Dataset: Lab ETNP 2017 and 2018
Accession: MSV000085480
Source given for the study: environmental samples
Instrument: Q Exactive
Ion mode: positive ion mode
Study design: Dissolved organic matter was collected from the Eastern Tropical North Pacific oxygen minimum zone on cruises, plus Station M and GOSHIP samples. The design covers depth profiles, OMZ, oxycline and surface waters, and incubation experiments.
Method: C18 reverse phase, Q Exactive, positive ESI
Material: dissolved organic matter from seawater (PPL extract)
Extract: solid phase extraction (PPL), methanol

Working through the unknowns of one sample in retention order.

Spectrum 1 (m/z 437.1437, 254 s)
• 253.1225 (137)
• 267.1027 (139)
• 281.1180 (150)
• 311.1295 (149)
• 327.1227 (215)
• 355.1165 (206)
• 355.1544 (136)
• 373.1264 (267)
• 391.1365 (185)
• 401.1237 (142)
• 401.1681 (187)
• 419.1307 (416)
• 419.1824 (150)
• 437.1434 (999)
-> Mass differences fit 2 H2O to 401.1237. Ion formula probably C21H25O10+. A better scan would help confirm this. Estimated probability 0.87.

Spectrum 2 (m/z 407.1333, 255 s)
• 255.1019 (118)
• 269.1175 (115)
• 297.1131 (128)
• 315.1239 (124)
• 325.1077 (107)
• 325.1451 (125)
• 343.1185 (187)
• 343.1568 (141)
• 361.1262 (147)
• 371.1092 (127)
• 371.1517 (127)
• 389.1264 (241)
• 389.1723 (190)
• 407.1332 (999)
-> Mass differences fit CH2O2 + H2O to 343.1185. Ion formula probably C20H23O9+. A better scan would help confirm this. Estimated probability 0.85.

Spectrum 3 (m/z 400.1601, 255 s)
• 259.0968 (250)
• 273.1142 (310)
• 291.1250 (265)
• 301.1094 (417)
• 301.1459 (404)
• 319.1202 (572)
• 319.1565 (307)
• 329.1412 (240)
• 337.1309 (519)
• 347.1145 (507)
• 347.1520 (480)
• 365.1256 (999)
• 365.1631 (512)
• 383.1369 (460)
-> Composition C18H26NO9+; not identified further. A better scan would help confirm this.

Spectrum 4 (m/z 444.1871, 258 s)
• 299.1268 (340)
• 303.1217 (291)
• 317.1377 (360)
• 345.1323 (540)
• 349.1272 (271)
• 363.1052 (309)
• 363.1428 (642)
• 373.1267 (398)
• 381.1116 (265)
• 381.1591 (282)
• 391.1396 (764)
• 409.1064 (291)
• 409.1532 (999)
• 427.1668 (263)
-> Composition C20H30NO10+; not identified further. A better scan would help confirm this.

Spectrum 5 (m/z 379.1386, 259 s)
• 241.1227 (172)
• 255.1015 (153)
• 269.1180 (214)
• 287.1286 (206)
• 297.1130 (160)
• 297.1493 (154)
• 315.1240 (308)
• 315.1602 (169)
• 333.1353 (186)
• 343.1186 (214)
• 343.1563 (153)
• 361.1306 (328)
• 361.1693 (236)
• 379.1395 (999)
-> Mass differences fit 2 H2O to 343.1186, CH2O2 + H2O to 315.1240. Composition C19H23O8+; not identified further. Estimated probability 0.98.

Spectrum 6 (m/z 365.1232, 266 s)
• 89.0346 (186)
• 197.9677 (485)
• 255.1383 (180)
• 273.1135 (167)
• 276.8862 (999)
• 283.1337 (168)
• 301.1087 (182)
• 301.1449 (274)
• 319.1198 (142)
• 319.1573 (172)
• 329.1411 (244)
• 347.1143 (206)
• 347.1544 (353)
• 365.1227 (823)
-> Ion formula probably C18H21O8+. A better scan would help confirm this.

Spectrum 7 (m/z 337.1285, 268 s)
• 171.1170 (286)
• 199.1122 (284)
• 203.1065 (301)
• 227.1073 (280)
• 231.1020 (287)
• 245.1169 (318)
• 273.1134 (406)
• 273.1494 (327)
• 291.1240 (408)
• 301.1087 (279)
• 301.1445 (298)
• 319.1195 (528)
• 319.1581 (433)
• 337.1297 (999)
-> Mass differences fit 2 H2O to 301.1087, CH2O2 to 291.1240, CH2O2 + H2O to 273.1134. Composition C17H21O7+; not identified further. Estimated probability 0.99.

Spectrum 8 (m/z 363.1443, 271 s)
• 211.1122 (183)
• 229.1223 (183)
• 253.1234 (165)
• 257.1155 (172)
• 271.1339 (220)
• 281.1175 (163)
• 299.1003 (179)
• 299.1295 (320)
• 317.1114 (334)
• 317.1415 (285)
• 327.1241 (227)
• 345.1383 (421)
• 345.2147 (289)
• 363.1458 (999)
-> Mass differences fit 2 H2O to 327.1241, CH2O2 + H2O to 299.1295. Ion C19H23O7+, likely [M+H]+ of C19H22O7; structure open. Estimated probability 0.90.
Structure candidates for C19H22O7 [M+H]+, most likely first: Nagilactone C, CC(C)c1oc(=O)cc2c1C(O)C1OC(=O)C3(C)C(O)C4OC4C2(C)C13 0.18; other 0.82

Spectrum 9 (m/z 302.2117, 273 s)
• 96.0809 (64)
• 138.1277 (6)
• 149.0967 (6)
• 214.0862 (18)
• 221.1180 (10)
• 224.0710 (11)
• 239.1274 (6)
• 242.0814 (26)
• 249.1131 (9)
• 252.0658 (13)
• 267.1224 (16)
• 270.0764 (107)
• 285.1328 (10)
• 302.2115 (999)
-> Ion formula probably C19H28NO2+.

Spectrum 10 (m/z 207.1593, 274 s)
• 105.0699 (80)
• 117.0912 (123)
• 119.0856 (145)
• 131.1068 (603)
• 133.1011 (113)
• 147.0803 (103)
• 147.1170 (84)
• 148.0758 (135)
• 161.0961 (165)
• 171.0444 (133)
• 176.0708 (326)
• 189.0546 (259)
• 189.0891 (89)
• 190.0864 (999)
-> Ion C10H23O4+, likely [M+H]+ of C10H22O4; structure open. Some main peaks are unassigned, so the spectrum may be mixed.

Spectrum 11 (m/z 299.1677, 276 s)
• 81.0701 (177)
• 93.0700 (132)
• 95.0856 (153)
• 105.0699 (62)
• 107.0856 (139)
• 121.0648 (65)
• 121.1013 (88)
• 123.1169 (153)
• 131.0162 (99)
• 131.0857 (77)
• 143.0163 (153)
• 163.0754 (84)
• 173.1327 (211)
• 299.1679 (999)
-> Ion formula probably C16H27O3S+. Estimated probability 0.75.

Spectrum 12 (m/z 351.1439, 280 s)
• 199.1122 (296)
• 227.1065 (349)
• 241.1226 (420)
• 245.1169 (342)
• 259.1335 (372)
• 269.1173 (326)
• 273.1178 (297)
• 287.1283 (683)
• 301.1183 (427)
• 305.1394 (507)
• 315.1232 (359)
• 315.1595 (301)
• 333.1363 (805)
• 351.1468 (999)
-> Mass differences fit 2 H2O to 315.1232, CH2O2 to 305.1394, CH2O2 + H2O to 287.1283.

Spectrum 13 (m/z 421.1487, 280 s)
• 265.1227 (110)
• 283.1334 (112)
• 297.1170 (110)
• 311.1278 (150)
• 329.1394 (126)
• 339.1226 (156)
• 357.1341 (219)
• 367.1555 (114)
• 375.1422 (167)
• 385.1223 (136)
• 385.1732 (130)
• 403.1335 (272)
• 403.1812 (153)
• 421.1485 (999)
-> Ion formula probably C21H25O9+. A better scan would help confirm this. Estimated probability 0.86.

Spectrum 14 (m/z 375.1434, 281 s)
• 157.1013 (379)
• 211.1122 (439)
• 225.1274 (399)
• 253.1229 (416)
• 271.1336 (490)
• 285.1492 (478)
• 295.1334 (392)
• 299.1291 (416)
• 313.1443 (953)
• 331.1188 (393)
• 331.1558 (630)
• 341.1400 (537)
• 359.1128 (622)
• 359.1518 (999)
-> Fragments with one fitting formula: 157.1013 C12H13+.

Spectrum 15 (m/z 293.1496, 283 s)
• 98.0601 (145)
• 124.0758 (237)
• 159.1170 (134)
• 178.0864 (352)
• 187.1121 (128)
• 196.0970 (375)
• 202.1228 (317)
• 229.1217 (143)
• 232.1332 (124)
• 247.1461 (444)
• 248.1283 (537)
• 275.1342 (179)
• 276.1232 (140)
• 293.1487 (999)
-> Mass differences fit NH3 to 276.1232, CH3NO to 248.1283. Ion C15H21N2O4+, likely [M+H]+ of C15H20N2O4; structure open. Estimated probability 0.71.
